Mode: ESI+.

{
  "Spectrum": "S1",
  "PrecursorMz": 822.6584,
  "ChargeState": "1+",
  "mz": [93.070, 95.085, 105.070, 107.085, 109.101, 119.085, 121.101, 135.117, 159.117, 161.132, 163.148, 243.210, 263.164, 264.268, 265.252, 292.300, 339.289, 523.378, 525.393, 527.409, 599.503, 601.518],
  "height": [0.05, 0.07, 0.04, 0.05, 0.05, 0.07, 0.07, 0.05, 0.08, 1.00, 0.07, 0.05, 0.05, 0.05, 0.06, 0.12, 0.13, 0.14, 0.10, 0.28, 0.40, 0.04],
  "label": ["C7H9+", "C7H11+", "", "C8H11+", "C8H13+", "C9H11+", "C9H13+", "C10H15+", "C12H15+", "C12H17+", "C12H19+", "C18H27+", "C16H23O3+", "C18H34N+", "C18H33O+", "C20H38N+", "C21H39O3+", "C34H51O4+", "C34H53O4+", "C34H55O4+", "C39H67O4+", "C39H69O4+"]
}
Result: Ion formula probably C52H88NO6+. Retention time: 1497 s.

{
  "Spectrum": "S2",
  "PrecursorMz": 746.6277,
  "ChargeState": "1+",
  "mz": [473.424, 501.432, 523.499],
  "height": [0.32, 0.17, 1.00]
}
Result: Composition C46H84NO6+; not identified further. This scan alone may not settle the call. Retention time: 1510 s.

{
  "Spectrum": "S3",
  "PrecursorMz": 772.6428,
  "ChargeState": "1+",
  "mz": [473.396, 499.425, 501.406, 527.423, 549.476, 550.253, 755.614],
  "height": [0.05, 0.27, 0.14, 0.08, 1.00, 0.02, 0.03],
  "label": ["", "", "", "", "C34H63NO4+•", "", ""]
}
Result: Composition C48H86NO6+; not identified further. This scan alone may not settle the call. Retention time: 1512 s.

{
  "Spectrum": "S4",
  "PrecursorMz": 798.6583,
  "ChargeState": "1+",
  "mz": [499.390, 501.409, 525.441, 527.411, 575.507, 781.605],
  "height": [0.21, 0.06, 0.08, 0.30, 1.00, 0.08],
  "label": ["", "", "", "C34H55O4+", "C40H65NO+•", ""]
}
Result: Composition C50H88NO6+; not identified further. Class: Glycerolipids. This scan alone may not settle the call. Retention time: 1515 s.

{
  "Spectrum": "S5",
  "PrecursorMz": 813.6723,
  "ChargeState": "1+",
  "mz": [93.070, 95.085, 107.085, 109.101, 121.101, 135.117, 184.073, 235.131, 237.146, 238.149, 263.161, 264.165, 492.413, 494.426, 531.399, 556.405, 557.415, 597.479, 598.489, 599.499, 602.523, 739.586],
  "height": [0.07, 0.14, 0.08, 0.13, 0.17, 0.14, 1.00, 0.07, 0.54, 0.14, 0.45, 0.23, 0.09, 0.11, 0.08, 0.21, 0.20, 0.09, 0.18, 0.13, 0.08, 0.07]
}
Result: Low-mass fragments fit 135.117 C10H15+, 121.101 C9H13+, 109.101 C8H13+, 107.085 C8H11+, 95.085 C7H11+, 93.070 C7H9+. No formula scored well. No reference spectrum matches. Retention time: 1516 s.

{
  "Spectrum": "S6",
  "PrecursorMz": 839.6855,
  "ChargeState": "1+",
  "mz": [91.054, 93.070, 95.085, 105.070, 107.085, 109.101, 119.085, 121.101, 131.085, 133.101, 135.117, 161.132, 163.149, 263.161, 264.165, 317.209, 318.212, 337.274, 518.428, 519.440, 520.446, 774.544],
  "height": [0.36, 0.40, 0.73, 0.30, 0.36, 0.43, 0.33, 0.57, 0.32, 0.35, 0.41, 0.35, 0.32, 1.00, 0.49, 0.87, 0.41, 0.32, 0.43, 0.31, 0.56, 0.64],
  "label": ["C7H7+", "C7H9+", "C7H11+", "C8H9+", "C8H11+", "C8H13+", "C9H11+", "C9H13+", "C10H11+", "C10H13+", "C10H15+", "C12H17+", "C12H19+", "", "", "", "", "C21H37O3+", "", "C33H59O4+", "", ""]
}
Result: Composition C52H91N2O6+; not identified further. Another ion of the same compound would help confirm this. Retention time: 1520 s.

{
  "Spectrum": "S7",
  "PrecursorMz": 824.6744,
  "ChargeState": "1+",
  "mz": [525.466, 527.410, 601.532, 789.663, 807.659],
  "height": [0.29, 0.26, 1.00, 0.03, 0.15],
  "label": ["C36H61O2+", "C34H55O4+", "C43H69O+", "", ""]
}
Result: Ion formula probably C52H90NO6+. Retention time: 1521 s.

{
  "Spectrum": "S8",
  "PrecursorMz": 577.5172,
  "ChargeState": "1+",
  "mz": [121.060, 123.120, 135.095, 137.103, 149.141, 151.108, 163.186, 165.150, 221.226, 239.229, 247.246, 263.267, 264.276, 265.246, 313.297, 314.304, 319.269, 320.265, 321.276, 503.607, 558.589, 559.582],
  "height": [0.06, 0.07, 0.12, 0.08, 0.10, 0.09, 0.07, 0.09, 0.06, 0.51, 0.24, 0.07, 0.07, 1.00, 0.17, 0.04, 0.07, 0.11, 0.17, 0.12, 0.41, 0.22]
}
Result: Ion formula probably C37H69O4+. Retention time: 1528 s.

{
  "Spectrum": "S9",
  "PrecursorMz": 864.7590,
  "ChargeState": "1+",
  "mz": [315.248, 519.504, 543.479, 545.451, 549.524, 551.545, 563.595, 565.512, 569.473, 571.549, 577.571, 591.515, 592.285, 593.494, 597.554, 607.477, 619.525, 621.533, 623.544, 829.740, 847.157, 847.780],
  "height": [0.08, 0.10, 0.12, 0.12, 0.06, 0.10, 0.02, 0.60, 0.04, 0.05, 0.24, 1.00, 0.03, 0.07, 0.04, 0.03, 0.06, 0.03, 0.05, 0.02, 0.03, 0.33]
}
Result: Ion formula probably C53H102NO7+. This scan alone may not settle the call. Retention time: 1537 s.

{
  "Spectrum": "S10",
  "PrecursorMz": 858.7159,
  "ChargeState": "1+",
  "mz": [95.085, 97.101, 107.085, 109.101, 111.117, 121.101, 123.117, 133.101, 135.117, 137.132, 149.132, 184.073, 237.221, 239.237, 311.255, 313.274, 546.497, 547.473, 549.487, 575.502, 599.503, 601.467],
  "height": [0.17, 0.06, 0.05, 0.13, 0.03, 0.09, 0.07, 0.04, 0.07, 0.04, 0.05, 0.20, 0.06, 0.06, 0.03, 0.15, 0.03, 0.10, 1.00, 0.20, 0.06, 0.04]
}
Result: Low-mass fragments fit 135.117 C10H15+, 123.117 C9H15+, 121.101 C9H13+, 109.101 C8H13+, 97.101 C7H13+, 95.085 C7H11+. No formula scored well. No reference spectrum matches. Retention time: 1539 s.

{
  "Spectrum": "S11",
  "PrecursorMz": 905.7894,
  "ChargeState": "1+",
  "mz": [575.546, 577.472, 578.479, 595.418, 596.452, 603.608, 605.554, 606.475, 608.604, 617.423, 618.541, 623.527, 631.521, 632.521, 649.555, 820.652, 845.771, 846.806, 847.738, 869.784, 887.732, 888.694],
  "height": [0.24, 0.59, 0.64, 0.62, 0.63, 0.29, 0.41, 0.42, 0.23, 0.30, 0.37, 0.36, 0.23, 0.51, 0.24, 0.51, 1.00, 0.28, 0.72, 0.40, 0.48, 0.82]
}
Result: Ion formula probably C55H105N2O7+. Another ion of the same compound would help confirm this. Retention time: 1540 s.

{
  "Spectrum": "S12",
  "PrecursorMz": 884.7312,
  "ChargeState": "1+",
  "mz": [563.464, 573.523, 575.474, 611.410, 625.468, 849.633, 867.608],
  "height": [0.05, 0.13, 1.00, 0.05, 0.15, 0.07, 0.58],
  "label": ["C35H63O5+", "C38H69O3+", "", "", "C39H63NO5+•", "", ""]
}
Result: Ion formula probably C55H98NO7+. Another ion of the same compound would help confirm this. Retention time: 1542 s.

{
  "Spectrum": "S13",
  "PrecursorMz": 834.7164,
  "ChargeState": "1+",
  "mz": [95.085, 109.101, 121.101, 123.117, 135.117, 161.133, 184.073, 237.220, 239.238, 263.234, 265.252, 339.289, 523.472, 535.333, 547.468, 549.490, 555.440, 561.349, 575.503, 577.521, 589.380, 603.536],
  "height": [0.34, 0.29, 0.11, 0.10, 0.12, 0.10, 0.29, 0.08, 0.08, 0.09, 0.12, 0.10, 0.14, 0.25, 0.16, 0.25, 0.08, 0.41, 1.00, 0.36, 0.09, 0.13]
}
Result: Low-mass fragments fit 135.117 C10H15+, 123.117 C9H15+, 121.101 C9H13+, 109.101 C8H13+, 95.085 C7H11+. No formula scored well. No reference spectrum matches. Retention time: 1550 s.

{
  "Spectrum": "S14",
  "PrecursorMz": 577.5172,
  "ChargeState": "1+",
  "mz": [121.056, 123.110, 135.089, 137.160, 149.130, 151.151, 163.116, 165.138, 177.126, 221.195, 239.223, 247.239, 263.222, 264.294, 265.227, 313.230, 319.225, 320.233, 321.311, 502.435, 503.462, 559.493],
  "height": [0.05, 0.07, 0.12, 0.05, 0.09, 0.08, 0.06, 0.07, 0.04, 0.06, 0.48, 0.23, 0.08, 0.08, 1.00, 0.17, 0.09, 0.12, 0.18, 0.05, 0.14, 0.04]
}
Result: Composition C37H69O4+; not identified further. This scan alone may not settle the call. Retention time: 1551 s.

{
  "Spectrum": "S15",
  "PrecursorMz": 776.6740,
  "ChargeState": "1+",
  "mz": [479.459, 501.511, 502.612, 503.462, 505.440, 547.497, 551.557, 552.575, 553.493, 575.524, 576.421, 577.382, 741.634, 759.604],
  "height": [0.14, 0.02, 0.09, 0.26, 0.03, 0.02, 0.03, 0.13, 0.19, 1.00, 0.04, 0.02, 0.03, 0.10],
  "label": ["", "", "", "", "", "", "", "", "", "C34H71O6+", "", "", "", ""]
}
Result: Ion formula probably C48H90NO6+. Retention time: 1551 s.

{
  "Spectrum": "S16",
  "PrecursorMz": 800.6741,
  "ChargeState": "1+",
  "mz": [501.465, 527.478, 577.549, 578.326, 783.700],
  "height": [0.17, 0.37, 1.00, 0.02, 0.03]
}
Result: Composition C50H90NO6+; not identified further. This scan alone may not settle the call. Much of the strong signal is not assigned to this ion. Retention time: 1553 s.

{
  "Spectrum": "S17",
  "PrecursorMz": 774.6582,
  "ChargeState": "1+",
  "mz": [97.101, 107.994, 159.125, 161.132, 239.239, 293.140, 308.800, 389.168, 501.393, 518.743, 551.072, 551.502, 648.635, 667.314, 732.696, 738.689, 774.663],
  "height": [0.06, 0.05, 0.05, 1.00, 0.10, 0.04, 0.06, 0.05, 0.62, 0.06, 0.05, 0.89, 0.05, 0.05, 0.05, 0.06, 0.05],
  "label": ["C7H13+", "", "", "C12H17+", "", "", "", "", "C32H53O4+", "", "", "C35H67O4+", "", "", "", "", "precursor"]
}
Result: C48H88NO6+; most likely C48H84O6 as [M+NH4]+. No structure assigned. Class: Glycerolipids. Retention time: 1553 s.
Candidates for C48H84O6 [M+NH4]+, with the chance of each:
- CCCCCCCCCCCCCCCC(=O)OCC(COC(=O)CCCCCCCCCCCCCCC)OC(=O)C(C)c1ccc(CC(C)C)cc1: 30%
- CCCCCCCCCCCCCCCC(=O)OCC(COC(=O)C(C)c1ccc(CC(C)C)cc1)OC(=O)CCCCCCCCCCCCCCC (in silico): 3%
- none of these: 67%

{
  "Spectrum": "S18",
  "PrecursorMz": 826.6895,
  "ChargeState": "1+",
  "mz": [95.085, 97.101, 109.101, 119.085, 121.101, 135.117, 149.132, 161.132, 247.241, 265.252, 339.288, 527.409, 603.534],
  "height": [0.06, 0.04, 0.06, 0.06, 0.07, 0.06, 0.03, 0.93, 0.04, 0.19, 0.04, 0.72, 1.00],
  "label": ["C7H11+", "", "C8H13+", "C9H11+", "C9H13+", "C10H15+", "", "C12H17+", "C18H31+", "C18H33O+", "C21H39O3+", "C34H55O4+", "C39H71O4+"]
}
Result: Ion formula probably C52H92NO6+. Retention time: 1555 s.

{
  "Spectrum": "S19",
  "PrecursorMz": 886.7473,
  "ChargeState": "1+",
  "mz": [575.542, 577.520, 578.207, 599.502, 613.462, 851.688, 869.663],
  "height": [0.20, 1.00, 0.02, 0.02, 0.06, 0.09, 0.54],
  "label": ["", "C37H69O4+", "", "", "", "", ""]
}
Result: Ion formula probably C55H100NO7+. Class: Glycerolipids. This scan alone may not settle the call. Retention time: 1577 s.

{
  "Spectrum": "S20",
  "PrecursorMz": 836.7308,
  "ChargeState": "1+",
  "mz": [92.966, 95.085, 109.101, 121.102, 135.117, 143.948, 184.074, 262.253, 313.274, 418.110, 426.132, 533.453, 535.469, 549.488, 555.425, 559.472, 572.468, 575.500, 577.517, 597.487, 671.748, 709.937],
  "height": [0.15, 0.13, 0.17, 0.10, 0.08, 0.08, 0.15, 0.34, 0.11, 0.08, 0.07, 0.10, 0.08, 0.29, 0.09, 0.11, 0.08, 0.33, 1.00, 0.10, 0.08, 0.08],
  "label": ["", "C7H11+", "C8H13+", "C9H13+", "C10H15+", "", "", "C18H32N+", "C19H37O3+", "", "", "", "C34H63O4+", "C35H65O4+", "C32H59O7+", "", "", "", "C37H69O4+", "", "", ""]
}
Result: Ion formula probably C51H98NO7+. Retention time: 1582 s.

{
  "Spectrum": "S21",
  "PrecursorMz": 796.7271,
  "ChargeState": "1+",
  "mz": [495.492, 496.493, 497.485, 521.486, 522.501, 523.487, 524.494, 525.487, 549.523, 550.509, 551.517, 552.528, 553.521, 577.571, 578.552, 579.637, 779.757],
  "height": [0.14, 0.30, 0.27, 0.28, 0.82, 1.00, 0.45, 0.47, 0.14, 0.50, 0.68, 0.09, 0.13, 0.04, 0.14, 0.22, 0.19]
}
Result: Ion formula probably C49H96NO6+. What was isolated is the M+2 isotope of that ion. Retention time: 1619 s.

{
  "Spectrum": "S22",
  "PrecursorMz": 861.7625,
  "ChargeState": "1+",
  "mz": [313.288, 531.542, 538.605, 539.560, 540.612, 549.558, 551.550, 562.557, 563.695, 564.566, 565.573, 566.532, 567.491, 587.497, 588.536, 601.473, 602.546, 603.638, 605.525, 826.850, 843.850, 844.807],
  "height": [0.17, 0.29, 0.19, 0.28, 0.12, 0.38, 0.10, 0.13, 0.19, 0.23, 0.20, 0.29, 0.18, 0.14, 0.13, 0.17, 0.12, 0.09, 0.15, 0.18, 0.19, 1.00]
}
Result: Ion formula probably C53H101N2O6+. Another ion of the same compound would help confirm this. Retention time: 1623 s.

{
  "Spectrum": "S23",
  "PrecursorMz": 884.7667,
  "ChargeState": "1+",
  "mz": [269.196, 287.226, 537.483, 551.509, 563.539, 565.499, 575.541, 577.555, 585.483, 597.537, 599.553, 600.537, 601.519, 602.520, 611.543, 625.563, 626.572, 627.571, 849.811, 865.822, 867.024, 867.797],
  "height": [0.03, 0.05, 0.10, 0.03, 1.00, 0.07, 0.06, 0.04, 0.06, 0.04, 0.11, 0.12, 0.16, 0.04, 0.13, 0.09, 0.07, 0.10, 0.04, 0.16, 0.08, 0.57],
  "label": ["", "", "", "", "C37H71O3+", "C39H65O2+", "", "C38H73O3+", "", "", "", "", "C39H69O4+", "", "", "", "C38H76NO5+", "C42H75O3+", "", "", "", ""]
}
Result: Ion formula probably C56H102NO6+. Retention time: 1634 s.

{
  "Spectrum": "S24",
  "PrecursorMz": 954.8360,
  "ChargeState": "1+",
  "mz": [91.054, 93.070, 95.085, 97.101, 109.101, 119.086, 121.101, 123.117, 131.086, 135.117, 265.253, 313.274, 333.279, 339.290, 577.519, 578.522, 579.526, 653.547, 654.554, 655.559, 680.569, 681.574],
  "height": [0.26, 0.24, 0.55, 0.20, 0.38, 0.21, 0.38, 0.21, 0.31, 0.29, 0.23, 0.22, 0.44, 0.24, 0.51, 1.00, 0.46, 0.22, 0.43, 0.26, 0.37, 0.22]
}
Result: Composition C61H110NO6+; not identified further. What was isolated is the M+2 isotope of that ion. Retention time: 1671 s.

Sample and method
Organism: Homo sapiens
Method: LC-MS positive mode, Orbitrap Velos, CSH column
Material: plasma
Extract: modified Folch chloroform/methanol
Title: From prevention to disease perturbations: A multi-omic assessment of exercise and myocardial infarctions
